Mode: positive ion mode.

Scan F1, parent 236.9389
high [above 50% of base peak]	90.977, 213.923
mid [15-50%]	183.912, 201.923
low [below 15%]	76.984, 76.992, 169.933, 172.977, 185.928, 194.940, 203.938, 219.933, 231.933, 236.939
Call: Reads as inorganic or metal-containing ion. tR 11.8 min.

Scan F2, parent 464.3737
high [above 50% of base peak]	85.102 [C6H13+], 149.023 [C8H5O3+]
mid [15-50%]	308.023
low [below 15%]	76.990, 76.996, 77.002, 77.007, 77.010, 86.946, 307.920, 307.981, 308.052, 354.158
Call: Ion C28H50NO4+, likely [M+NH4]+ of C28H46O4; structure open. Likely class: Benzene and substituted derivatives. tR 11.8 min.
Structure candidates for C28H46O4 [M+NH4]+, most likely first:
- Didecyl phthalate, CCCCCCCCCCOC(=O)c1ccccc1C(=O)OCCCCCCCCCC, p=0.23
- 2-(15-methyl-6-propylhexadecan-7-yl)oxycarbonylbenzoic acid, CCCCCC(CCC)C(CCCCCCCC(C)C)OC(=O)c1ccccc1C(=O)O, p=0.04
- bis(2-propylheptyl) benzene-1,2-dicarboxylate, CCCCCC(CCC)COC(=O)c1ccccc1C(=O)OCC(CCC)CCCCC, p=0.03
- none of these, p=0.70

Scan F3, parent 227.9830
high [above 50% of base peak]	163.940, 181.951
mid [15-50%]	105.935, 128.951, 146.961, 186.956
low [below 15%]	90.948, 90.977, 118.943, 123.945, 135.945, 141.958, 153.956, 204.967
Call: Reads as inorganic or metal-containing ion. tR 11.8 min.

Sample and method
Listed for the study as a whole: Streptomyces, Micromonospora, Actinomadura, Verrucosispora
Acquired on: Q Exactive
Preparation in this study: Strains grown 7 days in medium A1 at 30 C, broth extracted with EtOAc, dissolved in MeOH at 2 mg/mL; Vanquish UHPLC, Kinetex C18 column, Q Exactive positive mode DDA.
Sample: method: Q Exactive, C18, positive mode; extract: ethyl acetate; medium: medium A1; strain: PTE-044; material: bacterial culture crude extract; time: 7 days
Project: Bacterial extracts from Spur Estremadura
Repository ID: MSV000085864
